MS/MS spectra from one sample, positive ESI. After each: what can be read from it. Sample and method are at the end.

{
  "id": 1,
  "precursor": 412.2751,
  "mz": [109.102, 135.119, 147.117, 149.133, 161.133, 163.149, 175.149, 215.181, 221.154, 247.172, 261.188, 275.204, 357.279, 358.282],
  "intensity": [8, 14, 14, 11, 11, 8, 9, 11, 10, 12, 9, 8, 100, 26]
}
Small ions: 163.149 C12H19+, 161.133 C12H17+, 149.133 C11H17+, 135.119 C10H15+, 109.102 C8H13+. Retention time: 376 s.

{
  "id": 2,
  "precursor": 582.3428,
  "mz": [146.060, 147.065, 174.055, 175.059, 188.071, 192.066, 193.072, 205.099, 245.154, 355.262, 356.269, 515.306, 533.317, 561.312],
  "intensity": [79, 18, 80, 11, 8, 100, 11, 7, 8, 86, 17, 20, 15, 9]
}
C34H48NO7+; most likely C34H47NO7 as [M+H]+. No structure assigned. A better scan would help confirm this. Confidence 0.87. Retention time: 384 s.
Assigned peaks: m/z 515.306 C30H43O7+; m/z 245.154 C16H21O2+; m/z 192.066 C10H10NO3+; m/z 188.071 C11H10NO2+; m/z 174.055 C10H8NO2+; m/z 146.060 C9H8NO+
Chance of each structure for C34H47NO7 [M+H]+: CC(CCC(=O)O)C1CCC2C3C(O)CC4CC(OC(=O)CC5C(=O)Nc6ccccc65)CCC4(C)C3CC(O)C12C (in silico) 0.18; something else 0.82

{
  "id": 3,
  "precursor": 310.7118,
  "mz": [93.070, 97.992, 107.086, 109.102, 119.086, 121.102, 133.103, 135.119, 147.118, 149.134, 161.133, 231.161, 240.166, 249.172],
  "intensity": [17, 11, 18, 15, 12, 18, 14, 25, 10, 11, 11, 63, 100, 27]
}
Small ions: 109.102 C8H13+. Retention time: 450 s.

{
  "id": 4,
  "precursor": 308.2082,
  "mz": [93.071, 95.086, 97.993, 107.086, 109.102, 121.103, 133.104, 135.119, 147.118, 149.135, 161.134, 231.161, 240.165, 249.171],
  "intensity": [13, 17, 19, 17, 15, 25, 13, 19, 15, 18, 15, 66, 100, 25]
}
Small ions: 161.134 C12H17+, 149.135 C11H17+, 135.119 C10H15+, 109.102 C8H13+, 95.086 C7H11+, 93.071 C7H9+. Retention time: 451 s.

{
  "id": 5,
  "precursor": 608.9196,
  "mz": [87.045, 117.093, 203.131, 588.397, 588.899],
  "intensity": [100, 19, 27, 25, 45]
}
Small ions: 117.093 C6H13O2+, 87.045 C4H7O2+. Retention time: 547 s.

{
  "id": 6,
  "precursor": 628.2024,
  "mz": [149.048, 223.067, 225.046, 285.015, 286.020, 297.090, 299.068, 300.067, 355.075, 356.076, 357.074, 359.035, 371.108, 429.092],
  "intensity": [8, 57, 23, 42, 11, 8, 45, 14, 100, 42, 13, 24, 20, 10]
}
Likely siloxane background ion. A better scan would help confirm this. Confidence 0.92. Retention time: 555 s.

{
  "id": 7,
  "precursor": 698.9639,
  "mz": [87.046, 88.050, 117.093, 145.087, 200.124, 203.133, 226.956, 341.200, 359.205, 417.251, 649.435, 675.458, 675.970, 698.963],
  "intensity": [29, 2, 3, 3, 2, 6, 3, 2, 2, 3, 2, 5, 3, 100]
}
Small ions: 117.093 C6H13O2+, 87.046 C4H7O2+. Retention time: 579 s.

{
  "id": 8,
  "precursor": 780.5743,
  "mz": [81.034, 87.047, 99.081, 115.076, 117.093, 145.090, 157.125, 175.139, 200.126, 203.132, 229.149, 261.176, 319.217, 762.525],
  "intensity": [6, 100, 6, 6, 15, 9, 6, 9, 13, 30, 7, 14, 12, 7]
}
Small ions: 157.125 C9H17O2+, 117.093 C6H13O2+. Retention time: 610 s.

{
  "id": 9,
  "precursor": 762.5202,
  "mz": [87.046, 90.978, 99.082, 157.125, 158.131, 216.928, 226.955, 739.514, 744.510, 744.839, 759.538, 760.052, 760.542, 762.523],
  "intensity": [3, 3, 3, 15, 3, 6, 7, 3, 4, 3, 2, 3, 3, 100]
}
Losses from the precursor: H2O to 744.510. Small ions: 99.082 C6H11O+, 87.046 C4H7O2+. Retention time: 634 s.

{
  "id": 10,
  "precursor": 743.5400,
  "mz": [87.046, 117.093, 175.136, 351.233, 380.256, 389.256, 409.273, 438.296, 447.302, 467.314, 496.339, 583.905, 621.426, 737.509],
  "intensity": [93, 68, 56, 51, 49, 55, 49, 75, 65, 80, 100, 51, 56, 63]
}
Small ions: 117.093 C6H13O2+. Retention time: 649 s.

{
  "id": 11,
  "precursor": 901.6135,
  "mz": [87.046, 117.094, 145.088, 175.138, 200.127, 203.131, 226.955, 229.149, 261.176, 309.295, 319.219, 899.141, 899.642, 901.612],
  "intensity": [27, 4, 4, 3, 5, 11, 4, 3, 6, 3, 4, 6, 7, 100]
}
Small ions: 87.046 C4H7O2+. Retention time: 649 s.

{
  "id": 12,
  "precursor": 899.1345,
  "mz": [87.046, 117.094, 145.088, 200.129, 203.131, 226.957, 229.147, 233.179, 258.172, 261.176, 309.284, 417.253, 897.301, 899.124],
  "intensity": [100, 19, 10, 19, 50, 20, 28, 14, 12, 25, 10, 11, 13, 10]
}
Small ions: 87.046 C4H7O2+. Retention time: 649 s.

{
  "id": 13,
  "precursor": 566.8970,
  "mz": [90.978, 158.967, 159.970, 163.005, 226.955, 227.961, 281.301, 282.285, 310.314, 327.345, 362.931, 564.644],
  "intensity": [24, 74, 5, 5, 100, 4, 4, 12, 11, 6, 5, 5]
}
Likely inorganic or metal-containing ion. Confidence 0.80. Retention time: 667 s.

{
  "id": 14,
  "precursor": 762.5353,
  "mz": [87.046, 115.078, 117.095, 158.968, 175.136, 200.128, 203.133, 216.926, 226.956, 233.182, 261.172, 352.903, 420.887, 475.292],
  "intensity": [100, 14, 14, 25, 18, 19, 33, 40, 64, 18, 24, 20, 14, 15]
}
Small ions: 87.046 C4H7O2+. Retention time: 668 s.

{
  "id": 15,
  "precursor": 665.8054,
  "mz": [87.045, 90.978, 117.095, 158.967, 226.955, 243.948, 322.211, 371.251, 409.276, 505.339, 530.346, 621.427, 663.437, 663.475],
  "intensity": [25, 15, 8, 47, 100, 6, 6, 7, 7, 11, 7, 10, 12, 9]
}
Likely inorganic or metal-containing ion. A better scan would help confirm this. Confidence 0.76. Retention time: 686 s.

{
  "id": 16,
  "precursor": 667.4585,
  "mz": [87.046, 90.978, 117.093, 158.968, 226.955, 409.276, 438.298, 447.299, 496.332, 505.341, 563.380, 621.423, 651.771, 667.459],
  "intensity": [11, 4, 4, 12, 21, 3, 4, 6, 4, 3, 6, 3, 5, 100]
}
Small ions: 117.093 C6H13O2+, 87.046 C4H7O2+. Retention time: 688 s.

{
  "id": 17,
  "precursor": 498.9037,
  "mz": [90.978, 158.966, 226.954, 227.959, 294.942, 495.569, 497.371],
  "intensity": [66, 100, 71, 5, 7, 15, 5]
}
Reads as salt cluster ion (C7H3O10F6Na6+). Confidence 0.96. Retention time: 691 s.

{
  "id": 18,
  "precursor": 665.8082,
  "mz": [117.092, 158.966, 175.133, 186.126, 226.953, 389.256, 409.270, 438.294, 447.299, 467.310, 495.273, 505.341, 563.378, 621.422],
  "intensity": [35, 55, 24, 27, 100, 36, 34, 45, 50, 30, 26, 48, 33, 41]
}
Likely inorganic or metal-containing ion. A better scan would help confirm this. Confidence 0.78. Retention time: 695 s.

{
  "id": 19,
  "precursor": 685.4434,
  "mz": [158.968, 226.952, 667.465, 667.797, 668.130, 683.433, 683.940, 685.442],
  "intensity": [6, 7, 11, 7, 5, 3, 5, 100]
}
Ion formula probably C42H63NaO4P+. Another ion of the same compound would help confirm this. Retention time: 695 s.

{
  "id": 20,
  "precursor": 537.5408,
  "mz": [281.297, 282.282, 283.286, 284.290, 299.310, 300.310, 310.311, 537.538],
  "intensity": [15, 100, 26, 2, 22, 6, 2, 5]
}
[M+H]+ of C34H68N2O2; a weak lead is N-[2-(hexadecanoylamino)ethyl]hexadecanamide, CCCCCCCCCCCCCCCC(=O)NCCNC(=O)CCCCCCCCCCCCCCC or something close to it. Likely class: Fatty Acyls. Confidence 0.68. Retention time: 699 s.
Assigned peaks: m/z 537.538 C34H69N2O2+ precursor; m/z 299.310 C18H39N2O+; m/z 282.282 C18H36NO+; m/z 281.297 C18H37N2+
Chance of each structure for C34H68N2O2 [M+H]+: N-[2-(hexadecanoylamino)ethyl]hexadecanamide, CCCCCCCCCCCCCCCC(=O)NCCNC(=O)CCCCCCCCCCCCCCC 0.68; something else 0.32

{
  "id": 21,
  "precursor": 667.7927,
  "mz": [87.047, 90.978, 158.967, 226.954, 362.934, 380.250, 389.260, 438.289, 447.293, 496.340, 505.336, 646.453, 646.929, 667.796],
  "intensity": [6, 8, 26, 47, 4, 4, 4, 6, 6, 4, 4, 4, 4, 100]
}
Likely inorganic or metal-containing ion. Confidence 0.80. Retention time: 704 s.

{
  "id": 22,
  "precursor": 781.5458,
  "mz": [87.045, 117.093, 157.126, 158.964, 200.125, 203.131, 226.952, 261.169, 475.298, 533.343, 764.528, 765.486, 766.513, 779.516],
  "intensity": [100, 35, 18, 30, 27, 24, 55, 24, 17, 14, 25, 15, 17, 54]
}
Small ions: 117.093 C6H13O2+, 87.045 C4H7O2+. Retention time: 705 s.

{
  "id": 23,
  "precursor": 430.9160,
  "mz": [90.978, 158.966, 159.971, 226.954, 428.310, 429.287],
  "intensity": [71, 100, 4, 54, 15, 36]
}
Reads as salt cluster ion (C6H6O12Na7+). Confidence 0.84. Retention time: 708 s.

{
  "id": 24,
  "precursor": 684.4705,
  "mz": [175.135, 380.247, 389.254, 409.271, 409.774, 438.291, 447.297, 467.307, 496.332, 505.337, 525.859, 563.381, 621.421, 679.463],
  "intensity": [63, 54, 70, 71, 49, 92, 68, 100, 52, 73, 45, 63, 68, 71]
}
Tentative formulas, best first: C37H66NO10+ (score 0.20, explains 68%). Retention time: 715 s.

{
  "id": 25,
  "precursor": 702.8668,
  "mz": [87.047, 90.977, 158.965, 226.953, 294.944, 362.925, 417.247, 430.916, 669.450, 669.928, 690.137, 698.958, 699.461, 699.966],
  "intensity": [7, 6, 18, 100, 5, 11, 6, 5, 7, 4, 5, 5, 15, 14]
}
Reads as salt cluster ion (C7H14O21P2Na9+). Confidence 0.82. Retention time: 716 s.

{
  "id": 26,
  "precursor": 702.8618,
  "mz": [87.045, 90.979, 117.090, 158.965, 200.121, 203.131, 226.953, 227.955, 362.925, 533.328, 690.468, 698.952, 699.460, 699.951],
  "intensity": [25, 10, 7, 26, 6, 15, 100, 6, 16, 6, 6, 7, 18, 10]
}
Reads as salt cluster ion (C7H14O21P2Na9+). A better scan would help confirm this. Confidence 0.80. Retention time: 718 s.

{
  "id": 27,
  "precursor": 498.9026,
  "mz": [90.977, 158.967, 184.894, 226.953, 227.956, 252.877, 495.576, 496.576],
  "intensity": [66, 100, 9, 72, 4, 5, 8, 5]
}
Reads as salt cluster ion (C7H3O10F6Na6+). Confidence 0.96. Retention time: 721 s.

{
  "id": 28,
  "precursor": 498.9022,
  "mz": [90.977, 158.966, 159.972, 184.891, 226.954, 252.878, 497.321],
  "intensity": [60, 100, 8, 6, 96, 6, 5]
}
Reads as salt cluster ion (C7H3O10F6Na6+). Confidence 0.96. Retention time: 729 s.

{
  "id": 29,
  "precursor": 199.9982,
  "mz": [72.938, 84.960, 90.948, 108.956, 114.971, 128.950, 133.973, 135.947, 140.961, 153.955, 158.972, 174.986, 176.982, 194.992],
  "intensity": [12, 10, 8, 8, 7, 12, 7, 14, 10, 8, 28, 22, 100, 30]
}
Likely inorganic or metal-containing ion. Confidence 0.80. Retention time: 742 s.

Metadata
Organism: Mus musculus
MS platform: maXis
Study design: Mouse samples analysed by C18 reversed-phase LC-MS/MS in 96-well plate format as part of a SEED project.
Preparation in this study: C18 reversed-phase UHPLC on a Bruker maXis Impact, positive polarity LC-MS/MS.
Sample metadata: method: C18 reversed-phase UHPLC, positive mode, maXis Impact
Dataset: SEED - select analysis files
